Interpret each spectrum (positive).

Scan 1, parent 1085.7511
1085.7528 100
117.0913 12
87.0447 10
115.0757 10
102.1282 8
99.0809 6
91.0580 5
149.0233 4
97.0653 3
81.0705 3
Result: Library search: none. No confident formula. Small ions: 102.1282 C6H16N+, 87.0447 C4H7O2+, 81.0705 C6H9+. tR 70.7 min.

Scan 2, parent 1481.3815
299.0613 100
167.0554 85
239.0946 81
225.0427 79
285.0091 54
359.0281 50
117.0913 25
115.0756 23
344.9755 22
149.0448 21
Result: Reads as siloxane background ion. Estimated probability 0.95. tR 70.6 min.

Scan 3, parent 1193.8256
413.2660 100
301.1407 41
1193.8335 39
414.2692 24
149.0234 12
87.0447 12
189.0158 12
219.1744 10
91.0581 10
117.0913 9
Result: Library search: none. No confident formula. Small ions: 87.0447 C4H7O2+. tR 69.6 min.

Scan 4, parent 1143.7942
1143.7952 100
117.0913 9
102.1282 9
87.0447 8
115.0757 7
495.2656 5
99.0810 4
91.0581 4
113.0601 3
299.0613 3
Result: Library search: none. No confident formula. Small ions: 102.1282 C6H16N+, 87.0447 C4H7O2+. tR 69.9 min.

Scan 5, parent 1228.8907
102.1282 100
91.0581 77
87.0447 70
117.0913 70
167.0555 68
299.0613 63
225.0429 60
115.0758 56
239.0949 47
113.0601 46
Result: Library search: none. No confident formula. Small ions: 102.1282 C6H16N+, 87.0447 C4H7O2+. tR 69.4 min.

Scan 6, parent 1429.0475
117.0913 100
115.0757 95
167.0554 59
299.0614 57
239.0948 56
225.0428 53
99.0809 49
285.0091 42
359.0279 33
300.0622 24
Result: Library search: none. No confident formula. tR 70.5 min.

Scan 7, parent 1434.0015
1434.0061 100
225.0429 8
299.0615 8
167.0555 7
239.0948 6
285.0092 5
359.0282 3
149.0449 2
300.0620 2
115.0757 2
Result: Reads as siloxane background ion. Estimated probability 0.95. tR 70.2 min.

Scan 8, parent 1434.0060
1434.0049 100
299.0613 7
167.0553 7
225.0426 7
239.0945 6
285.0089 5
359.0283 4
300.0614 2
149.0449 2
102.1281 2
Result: Reads as siloxane background ion. Estimated probability 0.95. tR 70.6 min.

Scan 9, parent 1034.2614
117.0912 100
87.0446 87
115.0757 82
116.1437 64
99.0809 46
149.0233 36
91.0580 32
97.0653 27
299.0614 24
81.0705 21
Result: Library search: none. No confident formula. Small ions: 116.1437 C7H18N+, 87.0446 C4H7O2+, 81.0705 C6H9+. tR 69.5 min.

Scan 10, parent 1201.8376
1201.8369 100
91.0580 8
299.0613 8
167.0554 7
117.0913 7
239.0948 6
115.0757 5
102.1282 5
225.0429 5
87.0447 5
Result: Reads as siloxane background ion. Estimated probability 0.95. tR 70.0 min.

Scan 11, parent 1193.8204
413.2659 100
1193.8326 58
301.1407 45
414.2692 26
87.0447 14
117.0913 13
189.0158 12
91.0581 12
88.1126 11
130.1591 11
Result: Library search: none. No confident formula. Small ions: 130.1591 C8H20N+, 88.1126 C5H14N+, 87.0447 C4H7O2+. tR 70.4 min.

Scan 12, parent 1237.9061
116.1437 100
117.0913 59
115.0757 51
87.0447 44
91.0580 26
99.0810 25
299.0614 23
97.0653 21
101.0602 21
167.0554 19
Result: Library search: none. No confident formula. Small ions: 116.1437 C7H18N+, 87.0447 C4H7O2+. tR 70.5 min.

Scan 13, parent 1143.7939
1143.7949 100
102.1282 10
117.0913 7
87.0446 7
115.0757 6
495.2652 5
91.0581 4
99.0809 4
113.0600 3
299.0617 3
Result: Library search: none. No confident formula. Small ions: 102.1282 C6H16N+, 87.0446 C4H7O2+. tR 69.5 min.

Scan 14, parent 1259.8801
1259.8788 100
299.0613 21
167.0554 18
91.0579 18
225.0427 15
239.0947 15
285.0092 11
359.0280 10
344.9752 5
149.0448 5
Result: Reads as siloxane background ion. Estimated probability 0.95. tR 70.7 min.

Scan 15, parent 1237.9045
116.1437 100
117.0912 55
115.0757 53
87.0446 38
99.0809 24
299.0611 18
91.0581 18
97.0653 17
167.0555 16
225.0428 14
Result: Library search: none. No confident formula. Small ions: 116.1437 C7H18N+, 87.0446 C4H7O2+. tR 70.2 min.

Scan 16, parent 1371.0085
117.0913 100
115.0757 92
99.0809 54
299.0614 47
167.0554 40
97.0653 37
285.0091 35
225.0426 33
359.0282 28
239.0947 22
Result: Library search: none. No confident formula. tR 70.3 min.

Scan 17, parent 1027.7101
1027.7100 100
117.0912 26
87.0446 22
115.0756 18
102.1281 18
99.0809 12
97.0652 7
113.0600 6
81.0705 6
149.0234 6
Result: Ion formula probably C51H104NaO18+. Estimated probability 0.50. tR 69.8 min.

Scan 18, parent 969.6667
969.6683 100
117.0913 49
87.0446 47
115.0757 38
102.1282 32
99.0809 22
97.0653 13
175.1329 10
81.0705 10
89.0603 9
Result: Ion formula probably C48H98NaO17+. Estimated probability 0.54. tR 70.0 min.

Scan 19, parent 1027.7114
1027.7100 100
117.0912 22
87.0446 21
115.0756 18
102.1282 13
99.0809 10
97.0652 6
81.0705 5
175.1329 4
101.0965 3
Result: Ion formula probably C51H104NaO18+. Estimated probability 0.50. tR 70.7 min.

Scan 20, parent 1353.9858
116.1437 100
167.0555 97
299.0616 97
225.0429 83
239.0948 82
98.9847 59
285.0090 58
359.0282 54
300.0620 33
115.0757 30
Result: Reads as siloxane background ion. Estimated probability 0.95. tR 69.4 min.

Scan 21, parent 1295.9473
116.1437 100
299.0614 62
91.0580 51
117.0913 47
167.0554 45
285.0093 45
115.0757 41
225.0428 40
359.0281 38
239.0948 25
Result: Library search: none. No confident formula. Small ions: 116.1437 C7H18N+. tR 69.6 min.

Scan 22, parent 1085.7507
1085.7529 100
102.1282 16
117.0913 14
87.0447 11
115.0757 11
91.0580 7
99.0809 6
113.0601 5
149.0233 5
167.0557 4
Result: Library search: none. No confident formula. Small ions: 102.1282 C6H16N+, 87.0447 C4H7O2+. tR 69.5 min.

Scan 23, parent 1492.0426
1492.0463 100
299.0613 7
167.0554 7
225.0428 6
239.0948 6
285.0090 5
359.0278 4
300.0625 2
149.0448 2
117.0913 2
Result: Reads as siloxane background ion. Estimated probability 0.95. tR 70.7 min.

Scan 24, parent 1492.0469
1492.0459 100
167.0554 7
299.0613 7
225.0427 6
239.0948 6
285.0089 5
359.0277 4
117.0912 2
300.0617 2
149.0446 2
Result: Reads as siloxane background ion. Estimated probability 0.95. tR 70.0 min.

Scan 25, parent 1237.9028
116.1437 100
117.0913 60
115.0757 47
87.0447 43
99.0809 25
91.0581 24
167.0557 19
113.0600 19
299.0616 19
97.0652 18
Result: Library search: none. No confident formula. Small ions: 116.1437 C7H18N+, 87.0447 C4H7O2+. tR 69.7 min.

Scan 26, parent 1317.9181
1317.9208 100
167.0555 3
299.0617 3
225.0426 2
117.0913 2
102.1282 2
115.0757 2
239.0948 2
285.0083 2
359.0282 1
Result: Reads as siloxane background ion. Estimated probability 0.95. tR 69.8 min.

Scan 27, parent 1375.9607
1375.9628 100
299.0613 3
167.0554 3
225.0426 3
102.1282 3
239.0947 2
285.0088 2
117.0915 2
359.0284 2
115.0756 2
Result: Reads as siloxane background ion. Estimated probability 0.95. tR 70.0 min.

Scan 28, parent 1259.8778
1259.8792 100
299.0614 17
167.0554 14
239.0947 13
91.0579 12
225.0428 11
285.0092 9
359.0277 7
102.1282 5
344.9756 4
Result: Reads as siloxane background ion. Estimated probability 0.95. tR 69.9 min.

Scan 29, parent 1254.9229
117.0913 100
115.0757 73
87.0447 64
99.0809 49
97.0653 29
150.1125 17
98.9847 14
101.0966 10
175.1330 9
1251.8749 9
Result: Ion formula probably C63H132NO22+. This spectrum alone may not be enough to confirm it. Estimated probability 0.52. tR 69.8 min.
Chance of each structure for C63H128O22 [M+NH4]+: 0.33 CC(O)COC(C)COC(C)COC(C)COC(C)COC(C)COC(C)COC(C)COC(C)COC(C)COC(C)COC(C)COC(C)COC(C)COC(C)COC(C)COC(C)COC(C)COC(C)COC(C)COC(C)CO | 0.67 something else

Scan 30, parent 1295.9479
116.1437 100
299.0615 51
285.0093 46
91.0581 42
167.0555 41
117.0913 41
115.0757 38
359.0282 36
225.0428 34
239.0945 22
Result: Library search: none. No confident formula. Small ions: 116.1437 C7H18N+. tR 70.2 min.

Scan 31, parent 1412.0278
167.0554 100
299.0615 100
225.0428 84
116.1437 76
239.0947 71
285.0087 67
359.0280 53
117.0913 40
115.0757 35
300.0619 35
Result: Reads as siloxane background ion. Estimated probability 0.95. tR 70.3 min.

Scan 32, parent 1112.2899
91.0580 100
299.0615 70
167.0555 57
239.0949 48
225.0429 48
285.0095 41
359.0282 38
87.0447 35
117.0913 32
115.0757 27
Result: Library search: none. No confident formula. Small ions: 87.0447 C4H7O2+. tR 70.3 min.

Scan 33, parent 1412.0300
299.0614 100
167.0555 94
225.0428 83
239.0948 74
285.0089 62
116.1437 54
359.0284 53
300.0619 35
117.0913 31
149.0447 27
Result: Reads as siloxane background ion. Estimated probability 0.95. tR 69.3 min.

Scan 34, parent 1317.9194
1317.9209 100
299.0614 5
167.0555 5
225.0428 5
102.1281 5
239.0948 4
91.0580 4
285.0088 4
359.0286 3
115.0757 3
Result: Reads as siloxane background ion. Estimated probability 0.95. tR 69.5 min.

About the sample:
Source: Theonella swinhoei
Acquired on: Q Exactive
Study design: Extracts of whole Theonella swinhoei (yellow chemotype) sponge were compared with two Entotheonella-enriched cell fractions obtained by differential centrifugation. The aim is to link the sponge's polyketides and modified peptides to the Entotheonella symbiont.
Strain: yellow chemotype
Project: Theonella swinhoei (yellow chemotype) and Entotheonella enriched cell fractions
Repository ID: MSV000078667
